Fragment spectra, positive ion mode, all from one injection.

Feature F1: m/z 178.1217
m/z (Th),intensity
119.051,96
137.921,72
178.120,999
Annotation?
Ion formula probably C11H16NO+. A better scan would help confirm this. Retention time: 7.3 min.

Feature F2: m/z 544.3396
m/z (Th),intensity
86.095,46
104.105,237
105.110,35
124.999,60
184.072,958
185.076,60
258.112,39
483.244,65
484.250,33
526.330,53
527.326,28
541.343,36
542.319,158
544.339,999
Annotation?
Likely the lipid LPC 20:4 (C28H50NO7P, [M+H]+). Confidence 0.70. Retention time: 7.3 min.
Annotated peaks: 544.339 precursor | 526.330 C28H49NO6P+ (H2O lost) | 184.072 C5H15NO4P+ | 124.999 C2H6O4P+ | 86.095 C5H12N+

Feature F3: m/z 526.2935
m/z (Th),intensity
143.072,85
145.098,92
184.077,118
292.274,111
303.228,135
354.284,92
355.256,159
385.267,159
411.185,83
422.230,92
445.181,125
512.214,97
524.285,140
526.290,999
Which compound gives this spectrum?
Ion formula probably C27H45NO7P+. A better scan would help confirm this. Retention time: 7.3 min.

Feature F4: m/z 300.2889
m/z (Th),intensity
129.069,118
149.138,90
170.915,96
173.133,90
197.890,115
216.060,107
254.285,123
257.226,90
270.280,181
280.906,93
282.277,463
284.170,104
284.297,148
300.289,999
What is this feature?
Ion formula C18H38NO2+; adduct and structure open. Retention time: 7.3 min.

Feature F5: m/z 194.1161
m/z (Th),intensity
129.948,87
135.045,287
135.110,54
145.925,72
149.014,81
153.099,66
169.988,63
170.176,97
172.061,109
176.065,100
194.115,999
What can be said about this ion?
Ion formula C11H16NO2+; adduct and structure open. A better scan would help confirm this. Retention time: 7.3 min.

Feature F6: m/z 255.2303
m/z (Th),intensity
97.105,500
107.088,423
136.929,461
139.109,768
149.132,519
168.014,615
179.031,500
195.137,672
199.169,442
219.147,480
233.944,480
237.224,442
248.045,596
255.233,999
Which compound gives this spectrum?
Ion formula C16H31O2+; adduct and structure open. A better scan would help confirm this. Some main peaks are unassigned, so the spectrum may be mixed. Retention time: 7.3 min.

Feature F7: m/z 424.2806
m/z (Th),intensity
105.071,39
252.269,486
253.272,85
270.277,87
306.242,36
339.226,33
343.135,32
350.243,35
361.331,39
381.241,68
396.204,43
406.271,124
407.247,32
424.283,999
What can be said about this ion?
Ion formula probably C20H43NO6P+. Confidence 0.59. Retention time: 7.3 min.
Annotated peaks: 424.283 precursor | 406.271 C20H41NO5P+ (H2O lost) | 381.241 C18H38O6P+ (C2H5N lost) | 350.243 C17H37NO4P+ (C3H6O2 lost) | 339.226 C16H36O5P+ (C4H7NO lost) | 306.242 C19H32NO2+ (CH11O4P lost) | 270.277 C17H36NO+ (C3H7O5P lost) | 252.269 C17H34N+ (C3H9O6P lost) | 105.071 C8H9+

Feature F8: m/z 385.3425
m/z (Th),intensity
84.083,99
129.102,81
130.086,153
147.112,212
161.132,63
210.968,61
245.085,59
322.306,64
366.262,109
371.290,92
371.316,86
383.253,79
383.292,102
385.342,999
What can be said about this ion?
Ion formula C22H45N2O3+; adduct and structure open. A better scan would help confirm this. Retention time: 7.3 min.

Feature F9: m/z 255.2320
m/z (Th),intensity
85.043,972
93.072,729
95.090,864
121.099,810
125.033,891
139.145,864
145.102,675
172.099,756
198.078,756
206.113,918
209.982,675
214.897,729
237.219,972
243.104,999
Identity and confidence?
Ion formula C16H31O2+; adduct and structure open. A better scan would help confirm this. Some main peaks are unassigned, so the spectrum may be mixed. Retention time: 7.3 min.

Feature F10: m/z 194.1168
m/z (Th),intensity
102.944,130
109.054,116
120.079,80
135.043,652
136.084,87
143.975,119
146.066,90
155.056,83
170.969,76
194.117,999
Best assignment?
Likely formula C11H15NO2 ([M+H]+, ion C11H16NO2+). Confidence 0.81. Retention time: 7.4 min.
Annotated peaks: 194.117 precursor | 135.043 C8H7O2+ (C3H9N lost) | 120.079 C8H10N+ (C3H6O2 lost)

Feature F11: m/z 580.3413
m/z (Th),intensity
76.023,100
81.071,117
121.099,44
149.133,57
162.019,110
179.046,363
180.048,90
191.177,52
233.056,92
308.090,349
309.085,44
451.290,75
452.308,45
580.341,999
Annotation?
[M+H]+ of C30H49N3O6S; a weak lead is CC(C)=CCCC(C)=CCCC(C)=CCCC(C)=CCSCC(NC(=O)CCC(N)C(=O)O)C(=O)NCC(=O)O or something close to it. Class: Carboxylic acids and derivatives. Confidence 0.60. Retention time: 7.4 min.
Annotated peaks: 580.341 precursor | 309.085 C17H13N2O4+ | 191.177 C14H23+ | 149.133 C11H17+ | 121.099 C9H13+ | 81.071 C6H9+ | 76.023 C2H6NS+
Chance of each structure for C30H49N3O6S [M+H]+: CC(C)=CCCC(C)=CCCC(C)=CCCC(C)=CCSCC(NC(=O)CCC(N)C(=O)O)C(=O)NCC(=O)O (0.60) | CC(C)=CCCC(C)=CCCC(C)=CCCC(C)=CCNC(CCC(=O)NC(CS)C(=O)NCC(=O)O)C(=O)O (0.09) | something else (0.31)

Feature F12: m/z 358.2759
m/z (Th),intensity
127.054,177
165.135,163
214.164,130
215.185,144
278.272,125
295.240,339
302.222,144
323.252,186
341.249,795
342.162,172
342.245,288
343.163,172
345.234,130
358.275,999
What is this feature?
Ion formula probably C20H40NO2S+. A better scan would help confirm this. Retention time: 7.4 min.

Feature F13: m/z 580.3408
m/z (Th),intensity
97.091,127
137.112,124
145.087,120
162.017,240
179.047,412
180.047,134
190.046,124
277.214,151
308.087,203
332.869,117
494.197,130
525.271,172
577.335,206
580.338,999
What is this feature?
Ion formula probably C30H50N3O6S+. A better scan would help confirm this. Confidence 0.73. Retention time: 7.4 min.
Annotated peaks: 580.338 precursor | 277.214 C18H29O2+ | 180.047 C9H10NOS+
Chance of each structure for C30H49N3O6S [M+H]+: CC(C)=CCCC(C)=CCCC(C)=CCCC(C)=CCNC(CCC(=O)NC(CS)C(=O)NCC(=O)O)C(=O)O (0.24) | CC(C)=CCCC(C)=CCCC(C)=CCCC(C)=CCSCC(NC(=O)CCC(N)C(=O)O)C(=O)NCC(=O)O (0.14) | something else (0.62)

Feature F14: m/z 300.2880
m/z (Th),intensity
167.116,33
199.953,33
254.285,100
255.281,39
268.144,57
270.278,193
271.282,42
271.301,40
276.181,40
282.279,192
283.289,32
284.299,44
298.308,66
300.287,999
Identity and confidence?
Ion formula C18H38NO2+; adduct and structure open. Retention time: 7.4 min.

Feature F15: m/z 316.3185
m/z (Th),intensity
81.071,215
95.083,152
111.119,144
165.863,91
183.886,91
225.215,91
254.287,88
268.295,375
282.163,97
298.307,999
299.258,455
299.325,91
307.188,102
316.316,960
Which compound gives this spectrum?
Ion formula probably C19H42NO2+. Retention time: 7.4 min.

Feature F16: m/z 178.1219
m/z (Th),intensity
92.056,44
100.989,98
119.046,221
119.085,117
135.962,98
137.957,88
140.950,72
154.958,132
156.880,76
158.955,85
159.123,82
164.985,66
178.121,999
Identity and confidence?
Ion formula C11H16NO+; adduct and structure open. A better scan would help confirm this. Retention time: 7.5 min.

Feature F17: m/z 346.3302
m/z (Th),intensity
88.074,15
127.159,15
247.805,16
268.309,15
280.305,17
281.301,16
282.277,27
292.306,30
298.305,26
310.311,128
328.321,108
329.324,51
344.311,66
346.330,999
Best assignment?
Ion formula probably C20H44NO3+. Confidence 0.68. Retention time: 7.5 min.
Annotated peaks: 346.330 precursor | 328.321 C20H42NO2+ (H2O lost) | 310.311 C20H40NO+ (2 H2O lost) | 298.305 C19H40NO+ (CH4O2 lost) | 282.277 C18H36NO+ (C2H8O2 lost) | 88.074 C4H10NO+

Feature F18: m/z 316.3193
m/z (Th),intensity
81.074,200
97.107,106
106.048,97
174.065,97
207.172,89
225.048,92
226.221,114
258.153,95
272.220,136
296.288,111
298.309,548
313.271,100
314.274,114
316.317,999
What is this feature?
Ion formula probably C19H42NO2+. Retention time: 7.5 min.

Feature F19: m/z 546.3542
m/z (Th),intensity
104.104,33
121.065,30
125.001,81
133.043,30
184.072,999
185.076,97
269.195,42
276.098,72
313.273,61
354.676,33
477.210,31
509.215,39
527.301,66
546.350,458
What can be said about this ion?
Likely formula C28H52NO7P ([M+H]+, ion C28H53NO7P+). Class: Glycerophospholipids. Confidence 0.88. Retention time: 7.5 min.
Annotated peaks: 546.350 precursor | 313.273 C19H37O3+ | 184.072 C5H15NO4P+ | 125.001 C2H6O4P+

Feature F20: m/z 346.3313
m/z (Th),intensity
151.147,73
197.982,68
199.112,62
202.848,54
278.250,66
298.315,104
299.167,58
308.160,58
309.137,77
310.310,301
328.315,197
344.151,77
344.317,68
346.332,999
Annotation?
Ion formula C20H44NO3+; adduct and structure open. A better scan would help confirm this. Retention time: 7.5 min.

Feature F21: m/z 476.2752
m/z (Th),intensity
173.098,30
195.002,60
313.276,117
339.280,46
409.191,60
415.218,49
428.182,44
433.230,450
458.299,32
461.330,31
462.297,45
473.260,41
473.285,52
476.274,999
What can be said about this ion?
Likely the lipid LPE 16:0 (C21H44NO7P, [M+Na]+). Confidence 0.79. Retention time: 7.5 min.
Annotated peaks: 476.274 precursor | 433.230 C19H39NaO7P+ (C2H5N lost) | 415.218 C19H37NaO6P+ (C2H7NO lost) | 195.002 C3H9NaO6P+

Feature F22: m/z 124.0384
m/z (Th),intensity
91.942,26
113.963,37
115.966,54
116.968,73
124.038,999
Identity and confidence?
Ion formula probably C6H6NO2+. A better scan would help confirm this. Retention time: 7.5 min.

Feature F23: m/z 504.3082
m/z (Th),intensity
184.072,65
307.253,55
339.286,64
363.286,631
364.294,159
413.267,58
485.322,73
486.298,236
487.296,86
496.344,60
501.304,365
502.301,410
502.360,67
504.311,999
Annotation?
Ion formula probably C25H47NO7P+. Class: Glycerophospholipids. Confidence 0.88. Retention time: 7.6 min.
Annotated peaks: 504.311 precursor | 486.298 C25H45NO6P+ (H2O lost) | 364.294 C19H43NO3P+ (C6H4O4 lost) | 363.286 C23H39O3+ (C2H8NO4P lost) | 339.286 C21H39O3+ (C4H8NO4P lost) | 184.072 C5H15NO4P+

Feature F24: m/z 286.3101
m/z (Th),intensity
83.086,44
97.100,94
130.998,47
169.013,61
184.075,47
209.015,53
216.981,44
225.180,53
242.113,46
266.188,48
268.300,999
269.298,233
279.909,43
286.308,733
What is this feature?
Likely the lipid SPB 18:0;O (C18H39NO, [M+H]+). A better scan would help confirm this. Confidence 0.74. Retention time: 7.6 min.
Annotated peaks: 286.308 precursor | 268.300 C18H38N+ (H2O lost) | 97.100 C7H13+ (C11H27NO lost) | 83.086 C6H11+

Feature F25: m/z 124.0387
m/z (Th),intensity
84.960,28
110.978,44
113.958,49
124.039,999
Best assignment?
Ion formula probably C6H6NO2+. Retention time: 7.6 min.

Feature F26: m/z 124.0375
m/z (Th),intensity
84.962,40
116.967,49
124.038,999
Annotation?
Ion formula C6H6NO2+; adduct and structure open. A better scan would help confirm this. Retention time: 7.7 min.

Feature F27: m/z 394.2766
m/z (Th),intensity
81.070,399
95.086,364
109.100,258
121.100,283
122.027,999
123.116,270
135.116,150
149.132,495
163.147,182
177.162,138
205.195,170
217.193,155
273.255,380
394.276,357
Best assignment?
[M+H]+ of C23H39NO2S; best candidate, uncertain: S-geranylgeranyl-cysteine, CC(C)=CCCC(C)=CCCC(C)=CCCC(C)=CCSCC(N)C(=O)O. Class: Prenol lipids. Confidence 0.56. Retention time: 7.7 min.
Annotated peaks: 394.276 precursor | 273.255 C20H33+ (C3H7NO2S lost) | 217.193 C16H25+ (C7H15NO2S lost) | 205.195 C15H25+ (C8H15NO2S lost) | 177.162 C13H21+ | 163.147 C12H19+ | 149.132 C11H17+ | 135.116 C10H15+ | 123.116 C9H15+ | 122.027 C3H8NO2S+ | 121.100 C9H13+ | 109.100 C8H13+ | 95.086 C7H11+ | 81.070 C6H9+
Chance of each structure for C23H39NO2S [M+H]+: S-geranylgeranyl-cysteine, CC(C)=CCCC(C)=CCCC(C)=CCCC(C)=CCSCC(N)C(=O)O (0.56) | CC(C)=CCCC(C)=CCC(C=C(C)CCC=C(C)C)SCC(N)C(=O)O (0.06) | CC(C)=CCCC(C)=CCCC(C)=CCCC(C)=CCNC(CS)C(=O)O (0.05) | CC(C)=CCCC(C)=CCCC(C)=CCCC(C)=CCOC(=O)C(N)CS (0.03) | something else (0.30)

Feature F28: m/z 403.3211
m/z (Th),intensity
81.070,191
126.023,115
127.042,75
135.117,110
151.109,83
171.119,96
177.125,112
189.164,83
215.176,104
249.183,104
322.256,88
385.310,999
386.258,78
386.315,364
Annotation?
Ion formula probably C26H43O3+. Confidence 0.88. Retention time: 7.7 min.
Annotated peaks: 385.310 C26H41O2+ (H2O lost) | 249.183 C16H25O2+ (C10H18O lost) | 215.176 C16H23+ (C10H20O3 lost) | 189.164 C14H21+ | 177.125 C12H17O+ | 135.117 C10H15+ | 81.070 C6H9+

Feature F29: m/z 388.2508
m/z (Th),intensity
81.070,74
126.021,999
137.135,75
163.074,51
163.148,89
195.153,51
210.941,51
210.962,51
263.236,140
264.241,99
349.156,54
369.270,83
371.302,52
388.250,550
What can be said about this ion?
Likely the lipid FA 18:2 amide of taurine (C20H37NO4S, [M+H]+). Confidence 0.75. Retention time: 7.7 min.
Annotated peaks: 388.250 precursor | 263.236 C18H31O+ (C2H7NO3S lost) | 163.148 C12H19+ | 163.074 C10H11O2+ | 126.021 C2H8NO3S+ | 81.070 C6H9+

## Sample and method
Sample origin: Mus musculus
Instrument: maXis
Preparation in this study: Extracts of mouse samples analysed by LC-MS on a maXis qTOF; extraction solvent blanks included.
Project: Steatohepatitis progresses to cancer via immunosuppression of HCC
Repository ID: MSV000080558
